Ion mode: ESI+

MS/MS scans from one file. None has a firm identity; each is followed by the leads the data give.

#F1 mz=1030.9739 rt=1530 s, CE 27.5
strong (>30%): 81.070 [C6H9+] 83.085 [C6H11+] 95.085 [C7H11+] 102.128 109.101 [C8H13+] 549.486 731.685
What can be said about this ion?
Ion formula C66H128NO6+; adduct and structure open. Likely class: Glycerolipids. A better scan would help confirm this. (p = 0.94)

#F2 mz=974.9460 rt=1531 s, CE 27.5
strong (>30%): 69.070 [C5H9+] 71.085 [C5H11+] 81.070 [C6H9+] 83.086 [C6H11+] 85.101 [C6H13+] 97.101 [C7H13+] 102.127
Identity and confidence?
Best ion formula, uncertain: C63H124NO5+. (p = 0.73)

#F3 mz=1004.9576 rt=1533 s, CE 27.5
strong (>30%): 95.085 [C7H11+] 97.101 [C7H13+] 102.128 109.101 [C8H13+] 605.545
Identity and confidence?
Best ion formula, uncertain: C64H126NO6+. (p = 0.83)

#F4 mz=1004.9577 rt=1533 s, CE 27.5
strong (>30%): 81.070 [C6H9+] 95.085 [C7H11+] 102.128 705.665
Annotation?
Best ion formula, uncertain: C64H126NO6+. Likely class: Glycerolipids. (p = 0.87)

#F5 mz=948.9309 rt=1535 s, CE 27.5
strong (>30%): 69.070 [C5H9+] 71.086 [C5H11+] 81.070 [C6H9+] 85.101 [C6H13+] 95.085 [C7H11+] 102.128 109.101 [C8H13+] 675.659
Which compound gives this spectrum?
Best ion formula, uncertain: C61H122NO5+. (p = 0.69)

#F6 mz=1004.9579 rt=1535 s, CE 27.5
strong (>30%): 81.070 [C6H9+] 95.085 [C7H11+] 102.127 109.101 [C8H13+] 605.549 [C39H73O4+] 703.655 705.671
Annotation?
Best ion formula, uncertain: C64H126NO6+. Likely class: Glycerolipids. (p = 0.87)

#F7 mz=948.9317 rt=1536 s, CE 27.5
strong (>30%): 69.070 [C5H9+] 71.086 [C5H11+] 81.070 [C6H9+] 83.086 [C6H11+] 85.101 [C6H13+] 95.086 [C7H11+] 97.101 [C7H13+] 102.127 109.101 [C8H13+]
What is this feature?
Best ion formula, uncertain: C61H122NO5+. (p = 0.69)

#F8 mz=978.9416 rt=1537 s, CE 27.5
strong (>30%): 81.070 [C6H9+] 95.085 [C7H11+] 109.101 [C8H13+] 705.670
Which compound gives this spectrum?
Best ion formula, uncertain: C62H124NO6+.

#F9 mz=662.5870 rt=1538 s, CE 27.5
strong (>30%): 81.070 [C6H9+] 93.070 [C7H9+] 95.085 [C7H11+] 105.070 [C8H9+] 107.085 [C8H11+] 109.101 [C8H13+] 119.085 [C9H11+] 121.101 135.117 [C10H15+] 149.132 [C11H17+]
Which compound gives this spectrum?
Best ion formula, uncertain: C45H76NO2+. (p = 0.59)

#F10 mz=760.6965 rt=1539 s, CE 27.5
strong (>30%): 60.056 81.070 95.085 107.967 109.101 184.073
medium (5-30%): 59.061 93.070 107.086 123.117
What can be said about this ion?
Low-mass fragments fit 109.101 C8H13+, 107.086 C8H11+, 95.085 C7H11+, 93.070 C7H9+, 81.070 C6H9+, 59.061 C2H7N2+. No confident formula. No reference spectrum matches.

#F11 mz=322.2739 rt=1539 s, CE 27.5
strong (>30%): 81.070 [C6H9+] 85.065 [C5H9O+] 93.070 [C7H9+] 95.085 [C7H11+] 107.085 [C8H11+] 119.085 [C9H11+] 121.101 135.117 [C10H15+] 175.148 [C13H19+] 176.151
Best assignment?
Ion formula C20H36NO2+; adduct and structure open. (p = 1.00).
Structure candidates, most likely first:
  mestanolone, CC12CCC(=O)CC1CCC1C2CCC2(C)C1CCC2(C)O as [M+NH4]+ 8%
  rosiptor, C=C1CCC2C(CN)C(C3(C)CCC(O)CC3CO)CCC12C as [M+H]+ 8%
  none of these 84%

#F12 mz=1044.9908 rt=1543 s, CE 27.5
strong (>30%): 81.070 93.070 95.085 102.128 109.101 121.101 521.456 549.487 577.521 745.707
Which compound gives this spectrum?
Low-mass fragments fit 109.101 C8H13+, 102.128 C6H16N+, 95.085 C7H11+, 93.070 C7H9+, 81.070 C6H9+. No confident formula. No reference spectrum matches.

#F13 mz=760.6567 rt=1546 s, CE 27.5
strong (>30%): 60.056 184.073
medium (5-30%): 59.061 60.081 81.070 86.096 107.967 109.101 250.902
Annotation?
Low-mass fragments fit 109.101 C8H13+, 86.096 C5H12N+, 81.070 C6H9+, 60.081 C3H10N+, 59.061 C2H7N2+. No confident formula. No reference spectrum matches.

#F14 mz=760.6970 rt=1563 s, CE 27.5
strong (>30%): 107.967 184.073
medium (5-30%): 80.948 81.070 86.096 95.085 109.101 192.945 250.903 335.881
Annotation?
Low-mass fragments fit 109.101 C8H13+, 95.085 C7H11+, 86.096 C5H12N+, 81.070 C6H9+. No confident formula. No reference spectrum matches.

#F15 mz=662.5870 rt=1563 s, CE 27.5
strong (>30%): 81.070 [C6H9+] 93.070 [C7H9+] 95.085 [C7H11+] 107.085 [C8H11+] 109.101 [C8H13+] 121.101 135.117 [C10H15+] 149.133 [C11H17+] 439.200 495.265
Which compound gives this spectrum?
Best ion formula, uncertain: C45H76NO2+. (p = 0.59)

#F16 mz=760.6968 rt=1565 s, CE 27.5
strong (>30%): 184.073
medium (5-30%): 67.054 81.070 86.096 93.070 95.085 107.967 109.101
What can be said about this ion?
Low-mass fragments fit 109.101 C8H13+, 95.085 C7H11+, 93.070 C7H9+, 86.096 C5H12N+, 81.070 C6H9+, 67.054 C5H7+. No confident formula. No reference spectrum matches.

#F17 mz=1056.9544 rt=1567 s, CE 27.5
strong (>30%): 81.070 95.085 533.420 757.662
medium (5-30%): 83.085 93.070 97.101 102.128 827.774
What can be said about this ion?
Low-mass fragments fit 102.128 C6H16N+, 97.101 C7H13+, 95.085 C7H11+, 93.070 C7H9+, 83.085 C6H11+, 81.070 C6H9+. No confident formula. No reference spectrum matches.

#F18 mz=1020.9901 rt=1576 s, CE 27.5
strong (>30%): 71.085 [C5H11+] 83.085 [C6H11+] 97.101 [C7H13+] 102.128
What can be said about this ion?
Ion formula C65H130NO6+; adduct and structure open. Likely class: Glycerolipids. A better scan would help confirm this. (p = 0.92)

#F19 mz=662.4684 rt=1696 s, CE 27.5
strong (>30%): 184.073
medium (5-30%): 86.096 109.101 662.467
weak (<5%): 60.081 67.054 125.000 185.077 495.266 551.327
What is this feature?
Low-mass fragments fit 109.101 C8H13+, 86.096 C5H12N+. No confident formula. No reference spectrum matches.

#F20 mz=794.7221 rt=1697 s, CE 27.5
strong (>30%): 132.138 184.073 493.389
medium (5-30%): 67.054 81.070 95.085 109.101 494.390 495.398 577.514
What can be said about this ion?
Low-mass fragments fit 132.138 C7H18NO+, 109.101 C8H13+, 95.085 C7H11+, 81.070 C6H9+, 67.054 C5H7+. No confident formula. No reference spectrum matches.

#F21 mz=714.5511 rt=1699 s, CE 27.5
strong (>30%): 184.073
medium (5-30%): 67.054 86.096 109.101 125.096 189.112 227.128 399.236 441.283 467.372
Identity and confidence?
Low-mass fragments fit 125.096 C8H13O+, 109.101 C8H13+, 86.096 C5H12N+, 67.054 C5H7+. No confident formula. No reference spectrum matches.
